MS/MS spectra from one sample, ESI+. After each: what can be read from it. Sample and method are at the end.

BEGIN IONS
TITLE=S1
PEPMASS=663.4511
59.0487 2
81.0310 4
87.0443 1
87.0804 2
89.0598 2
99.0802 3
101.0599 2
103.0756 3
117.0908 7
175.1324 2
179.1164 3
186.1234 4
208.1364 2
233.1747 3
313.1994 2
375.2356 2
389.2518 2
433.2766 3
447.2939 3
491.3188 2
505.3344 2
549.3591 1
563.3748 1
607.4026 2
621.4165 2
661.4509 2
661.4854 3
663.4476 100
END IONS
Fragments with one fitting formula: 89.0598 C4H9O2+, 87.0443 C4H7O2+, 59.0487 C3H7O+. Possible markers: 89.0598 (polyethylene glycol unit). tR 52.3 min.

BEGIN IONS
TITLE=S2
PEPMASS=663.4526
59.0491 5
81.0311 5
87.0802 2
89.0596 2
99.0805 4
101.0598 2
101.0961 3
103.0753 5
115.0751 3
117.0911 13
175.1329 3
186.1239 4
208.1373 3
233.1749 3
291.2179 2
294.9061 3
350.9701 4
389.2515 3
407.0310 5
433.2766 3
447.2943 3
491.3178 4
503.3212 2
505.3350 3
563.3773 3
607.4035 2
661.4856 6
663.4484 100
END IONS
Fragments with one fitting formula: 89.0596 C4H9O2+, 59.0491 C3H7O+. Possible markers: 89.0596 (polyethylene glycol unit). tR 51.7 min.

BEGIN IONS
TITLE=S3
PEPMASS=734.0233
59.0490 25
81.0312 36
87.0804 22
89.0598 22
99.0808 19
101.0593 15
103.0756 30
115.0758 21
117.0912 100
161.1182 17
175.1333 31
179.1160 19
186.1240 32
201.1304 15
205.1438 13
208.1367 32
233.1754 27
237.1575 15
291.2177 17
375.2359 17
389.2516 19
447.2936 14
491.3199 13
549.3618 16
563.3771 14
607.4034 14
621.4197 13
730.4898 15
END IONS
Fragments with one fitting formula: 89.0598 C4H9O2+, 59.0490 C3H7O+. Possible markers: 89.0598 (polyethylene glycol unit). tR 51.9 min.

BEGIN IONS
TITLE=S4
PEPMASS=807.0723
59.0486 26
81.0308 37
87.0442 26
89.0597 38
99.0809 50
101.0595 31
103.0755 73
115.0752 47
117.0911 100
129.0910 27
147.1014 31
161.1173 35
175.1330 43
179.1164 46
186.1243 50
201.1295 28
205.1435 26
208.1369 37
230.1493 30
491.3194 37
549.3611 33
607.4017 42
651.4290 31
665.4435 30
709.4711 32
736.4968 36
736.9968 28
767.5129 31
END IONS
Tentative composition C34H24NaO22+. tR 52.4 min.

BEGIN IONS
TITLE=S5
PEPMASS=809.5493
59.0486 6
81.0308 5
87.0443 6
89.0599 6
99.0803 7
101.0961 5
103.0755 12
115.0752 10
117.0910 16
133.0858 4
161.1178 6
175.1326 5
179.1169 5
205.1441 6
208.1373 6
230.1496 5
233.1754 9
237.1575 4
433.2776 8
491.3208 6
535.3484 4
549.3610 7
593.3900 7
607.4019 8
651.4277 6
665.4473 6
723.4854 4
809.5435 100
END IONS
Fragments with one fitting formula: 161.1178 C8H17O3+, 89.0599 C4H9O2+, 87.0443 C4H7O2+, 59.0486 C3H7O+. Possible markers: 89.0599 (polyethylene glycol unit). tR 51.8 min.

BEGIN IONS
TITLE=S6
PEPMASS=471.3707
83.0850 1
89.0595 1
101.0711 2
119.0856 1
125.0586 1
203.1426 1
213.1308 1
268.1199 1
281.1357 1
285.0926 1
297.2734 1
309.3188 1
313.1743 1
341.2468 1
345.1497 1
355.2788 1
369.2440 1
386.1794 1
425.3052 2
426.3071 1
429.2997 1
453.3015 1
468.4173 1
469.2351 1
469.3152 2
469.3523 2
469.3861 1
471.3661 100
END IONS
Losses from the precursor: C2H7N to 426.3071. Fragments with one fitting formula: 119.0856 C9H11+, 101.0711 C4H9N2O+, 89.0595 C4H9O2+, 83.0850 C6H11+. Possible markers: 89.0595 (polyethylene glycol unit). tR 51.8 min.

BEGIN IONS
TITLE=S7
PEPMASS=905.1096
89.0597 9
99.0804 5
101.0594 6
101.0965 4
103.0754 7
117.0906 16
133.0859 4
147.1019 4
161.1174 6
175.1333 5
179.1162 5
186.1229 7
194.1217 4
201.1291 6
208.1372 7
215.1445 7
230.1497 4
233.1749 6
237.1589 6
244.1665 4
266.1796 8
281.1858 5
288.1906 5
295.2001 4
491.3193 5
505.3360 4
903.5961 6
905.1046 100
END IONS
Fragments with one fitting formula: 89.0597 C4H9O2+. Possible markers: 89.0597 (polyethylene glycol unit). tR 52.3 min.

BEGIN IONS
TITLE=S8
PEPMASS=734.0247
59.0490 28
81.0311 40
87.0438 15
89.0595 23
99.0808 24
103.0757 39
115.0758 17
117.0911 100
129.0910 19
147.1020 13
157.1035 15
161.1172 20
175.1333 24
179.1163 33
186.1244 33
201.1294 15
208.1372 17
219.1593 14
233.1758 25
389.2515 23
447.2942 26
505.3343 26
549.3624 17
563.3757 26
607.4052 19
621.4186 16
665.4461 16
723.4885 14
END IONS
Fragments with one fitting formula: 89.0595 C4H9O2+, 87.0438 C4H7O2+, 59.0490 C3H7O+. Possible markers: 89.0595 (polyethylene glycol unit). tR 52.4 min.

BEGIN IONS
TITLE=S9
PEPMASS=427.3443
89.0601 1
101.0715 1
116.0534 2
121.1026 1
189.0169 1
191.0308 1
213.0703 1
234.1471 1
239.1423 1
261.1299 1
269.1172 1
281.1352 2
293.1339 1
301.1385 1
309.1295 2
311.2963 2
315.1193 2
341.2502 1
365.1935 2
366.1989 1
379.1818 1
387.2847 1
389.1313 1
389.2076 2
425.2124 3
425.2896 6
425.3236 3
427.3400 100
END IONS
Fragments with one fitting formula: 101.0715 C4H9N2O+, 89.0601 C4H9O2+. Possible markers: 89.0601 (polyethylene glycol unit). tR 51.8 min.

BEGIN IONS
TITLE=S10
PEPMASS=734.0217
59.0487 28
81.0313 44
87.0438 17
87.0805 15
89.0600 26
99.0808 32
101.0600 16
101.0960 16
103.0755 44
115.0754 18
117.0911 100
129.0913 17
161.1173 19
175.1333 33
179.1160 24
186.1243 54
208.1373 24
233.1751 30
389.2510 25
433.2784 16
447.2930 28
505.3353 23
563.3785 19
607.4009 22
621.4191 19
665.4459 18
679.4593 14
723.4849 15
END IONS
Fragments with one fitting formula: 89.0600 C4H9O2+, 87.0438 C4H7O2+, 59.0487 C3H7O+. Possible markers: 89.0600 (polyethylene glycol unit). tR 52.3 min.

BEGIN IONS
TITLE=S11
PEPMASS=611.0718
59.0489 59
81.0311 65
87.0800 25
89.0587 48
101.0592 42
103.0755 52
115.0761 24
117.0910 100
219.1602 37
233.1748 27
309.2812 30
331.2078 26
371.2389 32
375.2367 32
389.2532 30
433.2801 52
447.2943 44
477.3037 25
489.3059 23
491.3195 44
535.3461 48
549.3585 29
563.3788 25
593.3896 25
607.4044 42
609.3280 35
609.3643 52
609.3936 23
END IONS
Fragments with one fitting formula: 115.0761 C6H11O2+, 89.0587 C4H9O2+, 59.0489 C3H7O+. Possible markers: 89.0587 (polyethylene glycol unit). tR 52.0 min.

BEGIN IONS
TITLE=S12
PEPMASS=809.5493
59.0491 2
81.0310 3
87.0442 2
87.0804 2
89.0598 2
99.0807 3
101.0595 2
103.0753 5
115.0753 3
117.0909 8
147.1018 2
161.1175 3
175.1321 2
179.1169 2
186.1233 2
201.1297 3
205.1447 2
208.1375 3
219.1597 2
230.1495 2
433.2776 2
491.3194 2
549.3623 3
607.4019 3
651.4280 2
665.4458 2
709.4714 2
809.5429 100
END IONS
Fragments with one fitting formula: 89.0598 C4H9O2+, 87.0442 C4H7O2+, 59.0491 C3H7O+. Possible markers: 89.0598 (polyethylene glycol unit). tR 52.2 min.

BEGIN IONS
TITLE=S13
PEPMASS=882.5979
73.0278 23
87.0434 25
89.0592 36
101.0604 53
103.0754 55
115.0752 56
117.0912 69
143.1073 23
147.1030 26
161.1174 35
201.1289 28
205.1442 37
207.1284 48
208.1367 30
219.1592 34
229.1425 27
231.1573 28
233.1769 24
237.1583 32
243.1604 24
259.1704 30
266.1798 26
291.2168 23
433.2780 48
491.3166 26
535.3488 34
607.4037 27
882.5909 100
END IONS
Fragments with one fitting formula: 143.1073 C8H15O2+, 101.0604 C5H9O2+, 89.0592 C4H9O2+, 87.0434 C4H7O2+, 73.0278 C3H5O2+. Possible markers: 89.0592 (polyethylene glycol unit). tR 51.9 min.

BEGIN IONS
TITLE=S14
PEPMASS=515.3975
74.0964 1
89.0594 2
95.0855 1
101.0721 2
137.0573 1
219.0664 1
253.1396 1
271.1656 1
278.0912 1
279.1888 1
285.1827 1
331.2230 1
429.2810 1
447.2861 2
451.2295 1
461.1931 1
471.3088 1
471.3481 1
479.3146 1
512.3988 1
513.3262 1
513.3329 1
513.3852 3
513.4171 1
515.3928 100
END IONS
Fragments with one fitting formula: 101.0721 C4H9N2O+, 95.0855 C7H11+, 89.0594 C4H9O2+, 74.0964 C4H12N+. Possible markers: 89.0594 (polyethylene glycol unit). tR 51.8 min.

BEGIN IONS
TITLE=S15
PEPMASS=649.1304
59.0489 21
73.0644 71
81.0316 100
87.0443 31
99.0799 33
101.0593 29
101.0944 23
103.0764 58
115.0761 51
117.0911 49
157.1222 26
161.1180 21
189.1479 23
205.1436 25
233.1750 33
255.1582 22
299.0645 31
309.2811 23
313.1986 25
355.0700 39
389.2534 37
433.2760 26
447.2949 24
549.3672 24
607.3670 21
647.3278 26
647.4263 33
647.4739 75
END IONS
Fragments with one fitting formula: 161.1180 C8H17O3+, 115.0761 C6H11O2+, 103.0764 C5H11O2+, 87.0443 C4H7O2+, 59.0489 C3H7O+. tR 52.2 min.

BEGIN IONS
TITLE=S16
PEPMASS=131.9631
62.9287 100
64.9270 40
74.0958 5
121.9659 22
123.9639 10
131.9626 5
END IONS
Reads as inorganic or metal-containing ion. (p = 0.80). tR 52.3 min.

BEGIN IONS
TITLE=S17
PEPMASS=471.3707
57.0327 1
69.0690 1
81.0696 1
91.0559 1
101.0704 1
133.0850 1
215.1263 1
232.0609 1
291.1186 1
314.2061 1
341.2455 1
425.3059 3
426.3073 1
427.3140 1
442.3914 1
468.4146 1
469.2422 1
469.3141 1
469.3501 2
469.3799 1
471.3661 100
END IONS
Fragments with one fitting formula: 101.0704 C4H9N2O+, 81.0696 C6H9+, 69.0690 C5H9+, 57.0327 C3H5O+. tR 51.8 min.

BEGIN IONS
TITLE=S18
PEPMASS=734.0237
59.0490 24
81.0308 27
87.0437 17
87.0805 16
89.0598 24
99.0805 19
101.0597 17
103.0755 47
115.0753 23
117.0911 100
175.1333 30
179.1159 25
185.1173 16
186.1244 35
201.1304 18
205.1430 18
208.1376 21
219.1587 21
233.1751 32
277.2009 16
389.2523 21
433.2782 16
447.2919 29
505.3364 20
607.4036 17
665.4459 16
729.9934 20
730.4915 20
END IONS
Fragments with one fitting formula: 89.0598 C4H9O2+, 87.0437 C4H7O2+, 59.0490 C3H7O+. Possible markers: 89.0598 (polyethylene glycol unit). tR 51.9 min.

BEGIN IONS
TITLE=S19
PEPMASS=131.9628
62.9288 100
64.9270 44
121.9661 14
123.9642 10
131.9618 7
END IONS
Reads as inorganic or metal-containing ion. (p = 0.80). tR 52.3 min.

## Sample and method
Organism or sample type: Nocardia
Instrument: maXis
Preparation in this study: Cultures grown in DMBgly, KsB, MM9 or R4 media; extracts analysed by LC-MS/MS on a maXis qTOF.
Study design: Paired omics dataset of Pseudomonas, Streptomyces and Nocardia strains grown in different media, with medium controls and blanks. Metabolites were profiled by LC-MS for molecular networking.
Strain: IFM0406
Medium: MM9
Title: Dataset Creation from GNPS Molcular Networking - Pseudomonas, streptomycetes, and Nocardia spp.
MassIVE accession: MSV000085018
